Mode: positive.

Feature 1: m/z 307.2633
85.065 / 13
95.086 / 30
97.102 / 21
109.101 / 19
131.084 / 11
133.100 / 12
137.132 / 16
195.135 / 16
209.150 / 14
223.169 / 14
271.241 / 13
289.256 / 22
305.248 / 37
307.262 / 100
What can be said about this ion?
Ion formula C20H35O2+; adduct and structure open. tR 6.4 min.

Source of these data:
Source: Homo sapiens
MS platform: impact
Preparation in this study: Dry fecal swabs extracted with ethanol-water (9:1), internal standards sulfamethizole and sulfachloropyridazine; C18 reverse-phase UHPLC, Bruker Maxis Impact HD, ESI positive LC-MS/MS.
This injection: method: C18 reverse phase, ESI positive, Maxis Impact HD; clinical group: healthy; extract: ethanol-water (9:1); time: day 0; material: feces
Title: Malawi Legume Study
Tags: Stool, metabolomics
MassIVE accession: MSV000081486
